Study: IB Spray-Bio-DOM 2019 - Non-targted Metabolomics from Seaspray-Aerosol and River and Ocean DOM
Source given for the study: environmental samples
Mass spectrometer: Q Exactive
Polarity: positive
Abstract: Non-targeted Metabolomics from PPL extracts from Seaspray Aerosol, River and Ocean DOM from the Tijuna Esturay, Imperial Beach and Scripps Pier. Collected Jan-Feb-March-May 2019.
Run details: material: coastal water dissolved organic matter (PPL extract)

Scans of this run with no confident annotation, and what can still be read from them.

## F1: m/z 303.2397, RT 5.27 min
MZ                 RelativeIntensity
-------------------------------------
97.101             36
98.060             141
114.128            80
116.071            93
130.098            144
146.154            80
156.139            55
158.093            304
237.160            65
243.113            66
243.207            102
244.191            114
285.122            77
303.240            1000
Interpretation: Formula candidates: C14H31N4O3+ 0.26. By mass alone: 158.093 C6H12N3O2+, 156.139 C9H18NO+, 146.154 C8H20NO+, 130.098 C5H12N3O+, 116.071 C5H10NO2+, 114.128 C7H16N+, 98.060 C5H8NO+, 97.101 C7H13+.

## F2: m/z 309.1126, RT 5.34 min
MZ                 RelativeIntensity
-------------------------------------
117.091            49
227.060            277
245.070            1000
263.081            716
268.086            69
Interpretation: Tentative composition C19H17O4+. This spectrum alone may not be enough to confirm it. Much of the strong signal is not assigned to this ion.

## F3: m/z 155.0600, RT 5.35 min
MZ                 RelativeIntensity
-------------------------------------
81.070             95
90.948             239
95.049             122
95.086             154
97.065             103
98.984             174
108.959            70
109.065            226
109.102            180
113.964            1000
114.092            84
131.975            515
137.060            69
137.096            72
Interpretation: By mass alone: 109.065 C7H9O+, 81.070 C6H9+.

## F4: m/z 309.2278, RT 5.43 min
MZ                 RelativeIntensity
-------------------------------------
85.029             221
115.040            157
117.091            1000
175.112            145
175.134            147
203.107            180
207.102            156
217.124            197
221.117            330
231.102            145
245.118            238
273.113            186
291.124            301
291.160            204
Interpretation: Likely formula C15H32O6 ([M+H]+, ion C15H33O6+).

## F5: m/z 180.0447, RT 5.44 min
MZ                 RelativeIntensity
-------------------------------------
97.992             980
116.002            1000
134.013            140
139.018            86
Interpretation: Reads as calcium adduct ion (CaC6H10N3O+).

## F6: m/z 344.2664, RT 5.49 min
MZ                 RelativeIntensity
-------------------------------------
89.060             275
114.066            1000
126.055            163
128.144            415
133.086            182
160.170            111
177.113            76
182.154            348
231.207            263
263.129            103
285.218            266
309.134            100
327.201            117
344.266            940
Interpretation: By mass alone: 160.170 C9H22NO+, 133.086 C6H13O3+, 128.144 C8H18N+, 126.055 C6H8NO2+, 114.066 C4H8N3O+, 89.060 C4H9O2+. Possible markers: 133.086 (polyethylene glycol unit), 89.060 (polyethylene glycol unit).

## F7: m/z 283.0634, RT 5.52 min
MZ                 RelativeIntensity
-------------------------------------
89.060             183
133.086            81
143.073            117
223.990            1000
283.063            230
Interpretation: Formula candidates: C16H12ClN2O+ 0.34. Precursor loses C3H9N to 223.990. By mass alone: 89.060 C4H9O2+. Possible markers: 89.060 (polyethylene glycol unit).

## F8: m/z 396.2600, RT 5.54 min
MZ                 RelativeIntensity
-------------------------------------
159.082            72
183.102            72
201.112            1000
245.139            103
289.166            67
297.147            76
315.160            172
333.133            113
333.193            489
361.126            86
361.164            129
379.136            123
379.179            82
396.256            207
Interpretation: Tentative composition C18H38NO8+. This ion alone may not settle the call.

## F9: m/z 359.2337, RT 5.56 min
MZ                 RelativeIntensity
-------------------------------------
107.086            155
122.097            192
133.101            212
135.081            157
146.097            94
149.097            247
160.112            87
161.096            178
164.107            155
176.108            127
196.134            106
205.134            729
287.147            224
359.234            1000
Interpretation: Likely formula C21H30N2O3 ([M+H]+, ion C21H31N2O3+).
Peak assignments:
107.086 = C8H11+
122.097 = C8H12N+
133.101 = C10H13+
135.081 = C9H11O+
146.097 = C10H12N+
149.097 = C10H13O+
160.112 = C11H14N+
161.096 = C11H13O+
164.107 = C10H14NO+
176.108 = C11H14NO+
196.134 = C11H18NO2+
205.134 = C12H17N2O+
359.234 = C21H31N2O3+ (precursor)

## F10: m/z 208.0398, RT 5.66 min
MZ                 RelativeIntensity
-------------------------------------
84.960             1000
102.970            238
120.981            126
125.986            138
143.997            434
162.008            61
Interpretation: Reads as calcium adduct ion (CaC7H10N3O2+).

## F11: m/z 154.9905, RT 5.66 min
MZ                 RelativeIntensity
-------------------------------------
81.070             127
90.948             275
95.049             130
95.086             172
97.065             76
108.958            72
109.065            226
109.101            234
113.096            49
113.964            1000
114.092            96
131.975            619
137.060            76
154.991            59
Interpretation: Reads as iron adduct ion (FeC4H7N2O+).

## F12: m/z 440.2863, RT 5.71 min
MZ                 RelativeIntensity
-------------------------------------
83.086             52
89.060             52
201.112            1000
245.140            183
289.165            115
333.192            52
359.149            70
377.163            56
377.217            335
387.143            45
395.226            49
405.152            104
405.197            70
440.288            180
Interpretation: Likely formula C20H38O9 ([M+NH4]+, ion C20H42NO9+).
Candidates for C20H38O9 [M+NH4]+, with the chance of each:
CCOCCOCCOCCOCCOCCOC(=O)CCCCCCC(=O)O (in silico) 0.12
CCOCCOCCOC(=O)CCCCCCC(=O)OCCOCCOCCO (in silico) 0.05
not listed 0.83
Peak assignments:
83.086 = C6H11+
89.060 = C4H9O2+
201.112 = C10H17O4+
377.217 = C18H33O8+ (C2H9NO lost)
440.288 = C20H42NO9+ (precursor)

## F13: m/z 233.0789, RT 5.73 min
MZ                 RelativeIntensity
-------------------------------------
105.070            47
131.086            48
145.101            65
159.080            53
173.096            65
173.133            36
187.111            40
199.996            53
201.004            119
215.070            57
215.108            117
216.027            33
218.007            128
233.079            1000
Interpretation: Tentative composition C11H14NaO4+.

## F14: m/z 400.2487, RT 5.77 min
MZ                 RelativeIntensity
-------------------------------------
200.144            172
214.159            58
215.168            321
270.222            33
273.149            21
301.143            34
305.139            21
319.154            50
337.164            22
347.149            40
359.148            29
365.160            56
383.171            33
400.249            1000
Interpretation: Tentative composition C24H34NO4+.
Peak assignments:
200.144 = C14H18N+
214.159 = C15H20N+
215.168 = C15H21N+•
270.222 = C19H28N+
273.149 = C17H21O3+
301.143 = C18H21O4+ (C6H13N lost)
400.249 = C24H34NO4+ (precursor)

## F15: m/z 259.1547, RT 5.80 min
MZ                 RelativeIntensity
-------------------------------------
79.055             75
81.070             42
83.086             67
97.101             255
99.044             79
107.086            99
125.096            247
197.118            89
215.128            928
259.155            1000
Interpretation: Tentatively 1,4,7-trioxacyclohexadecane-8,16-dione, O=C1CCCCCCCC(=O)OCCOCCO1 or a related isomer (C13H22O5, [M+H]+).
Candidates, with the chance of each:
1,4,7-trioxacyclohexadecane-8,16-dione, O=C1CCCCCCCC(=O)OCCOCCO1 as [M+H]+ 0.39
9-[2-(2-hydroxyethoxy)ethoxy]-9-oxononanoic acid, O=C(O)CCCCCCCC(=O)OCCOCCO as [M+H-H2O]+ 0.05
bis(2-hydroxyethyl) nonanedioate, O=C(CCCCCCCC(=O)OCCO)OCCO as [M+H-H2O]+ 0.04
not listed 0.52
Peak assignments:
79.055 = C6H7+
81.070 = C6H9+
83.086 = C6H11+
97.101 = C7H13+
99.044 = C5H7O2+
107.086 = C8H11+
125.096 = C8H13O+
197.118 = C11H17O3+ (C2H6O2 lost)
215.128 = C11H19O4+ (C2H4O lost)
259.155 = C13H23O5+ (precursor)

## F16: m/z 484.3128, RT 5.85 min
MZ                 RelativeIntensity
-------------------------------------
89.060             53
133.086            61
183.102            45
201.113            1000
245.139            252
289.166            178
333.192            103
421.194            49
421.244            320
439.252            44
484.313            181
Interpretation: Tentative composition C22H46NO10+.
Peak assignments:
89.060 = C4H9O2+
133.086 = C6H13O3+
183.102 = C10H15O3+
201.113 = C10H17O4+
245.139 = C12H21O5+
421.244 = C20H37O9+ (C2H9NO lost)
484.313 = C22H46NO10+ (precursor)

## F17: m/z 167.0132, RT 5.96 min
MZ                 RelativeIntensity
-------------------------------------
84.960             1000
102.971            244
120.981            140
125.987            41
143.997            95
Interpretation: Reads as inorganic or metal-containing ion.

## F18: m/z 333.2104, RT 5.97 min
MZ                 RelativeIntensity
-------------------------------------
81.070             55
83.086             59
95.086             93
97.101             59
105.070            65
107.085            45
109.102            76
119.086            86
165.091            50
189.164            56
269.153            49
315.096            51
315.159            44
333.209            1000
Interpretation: Formula candidates: C17H33O4S+ 0.77. The first would be C17H32O4S as [M+H]+. If C17H33O4S+: main product ions: 189.164 C14H21+, 165.091 C10H13O2+, 119.086 C9H11+, 109.102 C8H13+, 107.085 C8H11+, 105.070 C8H9+, 97.101 C7H13+, 95.086 C7H11+, 83.086 C6H11+, 81.070 C6H9+.

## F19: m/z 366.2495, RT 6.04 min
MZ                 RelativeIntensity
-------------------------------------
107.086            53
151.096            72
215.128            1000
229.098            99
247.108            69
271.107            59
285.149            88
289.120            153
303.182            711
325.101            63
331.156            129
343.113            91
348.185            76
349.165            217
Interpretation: Tentative composition C17H36NO7+. This ion alone may not settle the call. Much of the strong signal is not assigned to this ion.

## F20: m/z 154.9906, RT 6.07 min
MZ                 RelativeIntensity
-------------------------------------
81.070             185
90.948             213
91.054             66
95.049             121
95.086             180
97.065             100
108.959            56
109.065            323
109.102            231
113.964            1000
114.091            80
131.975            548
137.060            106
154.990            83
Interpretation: Reads as iron adduct ion (FeC4H7N2O+).

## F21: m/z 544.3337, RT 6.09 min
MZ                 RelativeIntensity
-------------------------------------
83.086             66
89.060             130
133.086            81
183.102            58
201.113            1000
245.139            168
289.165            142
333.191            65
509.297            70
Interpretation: [M+NH4]+ of C24H46O12; best candidate, uncertain: O=C(CCCCCCC(=O)OCCOCCOCCOCCO)OCCOCCOCCOCCO. Class: Fatty Acyls.
Candidates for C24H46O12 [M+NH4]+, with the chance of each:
O=C(CCCCCCC(=O)OCCOCCOCCOCCO)OCCOCCOCCOCCO 0.62
not listed 0.38
Peak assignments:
83.086 = C6H11+
89.060 = C4H9O2+
133.086 = C6H13O3+
183.102 = C10H15O3+
201.113 = C10H17O4+
245.139 = C12H21O5+
289.165 = C14H25O6+
509.297 = C24H45O11+ (H2O + NH3 lost)

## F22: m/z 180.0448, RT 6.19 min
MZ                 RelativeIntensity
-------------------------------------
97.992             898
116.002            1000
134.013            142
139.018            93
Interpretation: Reads as calcium adduct ion (CaC6H10N3O+).

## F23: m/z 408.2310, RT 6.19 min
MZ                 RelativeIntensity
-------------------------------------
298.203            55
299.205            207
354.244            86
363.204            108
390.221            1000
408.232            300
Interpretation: Tentative composition C23H35ClNO3+.
Candidates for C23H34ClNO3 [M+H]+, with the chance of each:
Pinnarine, CC1=CCC2CCCC3(CCCC3C(C)C=CC(O)C=C(Cl)CCOC1=O)N2 0.20
CC1C=CC(O)C=C(Cl)CCOC(=O)C2CCC3CCCC4(CCCC14)N3C2 0.11
CCCCCC(O)c1ccc(N2CCC(Cl)C2CC=CCCCC(=O)O)cc1 0.09
not listed 0.60
Peak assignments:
354.244 = C23H32NO2+ (H3ClO lost)
390.221 = C23H33ClNO2+ (H2O lost)
408.232 = C23H35ClNO3+ (precursor)

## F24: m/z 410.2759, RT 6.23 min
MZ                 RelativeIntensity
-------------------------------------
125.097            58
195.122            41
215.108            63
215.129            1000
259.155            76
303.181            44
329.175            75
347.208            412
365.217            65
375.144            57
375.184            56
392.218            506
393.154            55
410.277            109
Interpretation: Likely formula C19H36O8 ([M+NH4]+, ion C19H40NO8+).
Peak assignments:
125.097 = C8H13O+
195.122 = C8H19O5+
215.129 = C11H19O4+
410.277 = C19H40NO8+ (precursor)

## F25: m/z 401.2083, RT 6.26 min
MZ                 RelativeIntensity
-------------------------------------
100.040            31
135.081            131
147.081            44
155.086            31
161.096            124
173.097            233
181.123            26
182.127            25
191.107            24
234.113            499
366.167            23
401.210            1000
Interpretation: Likely formula C22H28N2O5 ([M+H]+, ion C22H29N2O5+).
Candidates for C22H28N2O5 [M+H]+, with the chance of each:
CC(Cc1ccc(OCC2CNC(=O)O2)cc1)NCC(O)COc1ccccc1 (in silico) 0.20
not listed 0.80
Peak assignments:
100.040 = C4H6NO2+
135.081 = C9H11O+
147.081 = C10H11O+
155.086 = C12H11+
161.096 = C11H13O+
173.097 = C12H13O+
181.123 = C11H17O2+
191.107 = C12H15O2+
234.113 = C13H16NO3+
401.210 = C22H29N2O5+ (precursor)

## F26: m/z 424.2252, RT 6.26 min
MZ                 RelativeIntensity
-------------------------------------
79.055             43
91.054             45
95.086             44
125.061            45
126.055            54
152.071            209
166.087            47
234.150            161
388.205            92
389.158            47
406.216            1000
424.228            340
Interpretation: Likely formula C23H34ClNO4 ([M+H]+, ion C23H35ClNO4+).
Peak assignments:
79.055 = C6H7+
91.054 = C7H7+
95.086 = C7H11+
125.061 = C7H9O2+
126.055 = C6H8NO2+
152.071 = C8H10NO2+
166.087 = C9H12NO2+
234.150 = C14H20NO2+
388.205 = C23H31ClNO2+ (2 H2O lost)
406.216 = C23H33ClNO3+ (H2O lost)
424.228 = C23H35ClNO4+ (precursor)

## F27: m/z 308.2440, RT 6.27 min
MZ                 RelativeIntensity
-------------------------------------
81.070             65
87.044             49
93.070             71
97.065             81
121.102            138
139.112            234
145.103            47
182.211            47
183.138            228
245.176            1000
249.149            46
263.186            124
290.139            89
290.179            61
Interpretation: Likely formula C15H30O5 ([M+NH4]+, ion C15H34NO5+).
Peak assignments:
81.070 = C6H9+
87.044 = C4H7O2+
93.070 = C7H9+
97.065 = C6H9O+
121.102 = C9H13+
139.112 = C9H15O+
245.176 = C13H25O4+ (C2H9NO lost)
263.186 = C13H27O5+ (C2H7N lost)

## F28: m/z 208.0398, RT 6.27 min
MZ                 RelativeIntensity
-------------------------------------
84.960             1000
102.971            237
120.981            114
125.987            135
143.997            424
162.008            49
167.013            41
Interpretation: Reads as calcium adduct ion (CaC7H10N3O2+).

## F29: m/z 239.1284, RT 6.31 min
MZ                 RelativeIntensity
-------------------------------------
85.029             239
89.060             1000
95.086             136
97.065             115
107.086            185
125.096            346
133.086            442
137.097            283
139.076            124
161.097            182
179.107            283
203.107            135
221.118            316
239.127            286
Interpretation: Likely formula C13H18O4 ([M+H]+, ion C13H19O4+). This scan alone may not settle the call.
Peak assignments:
85.029 = C4H5O2+
89.060 = C4H9O2+
95.086 = C7H11+
97.065 = C6H9O+
107.086 = C8H11+
125.096 = C8H13O+
133.086 = C6H13O3+
137.097 = C9H13O+
139.076 = C8H11O2+
161.097 = C11H13O+ (C2H6O3 lost)
179.107 = C11H15O2+ (C2H4O2 lost)
203.107 = C13H15O2+ (2 H2O lost)
221.118 = C13H17O3+ (H2O lost)
239.127 = C13H19O4+ (precursor)
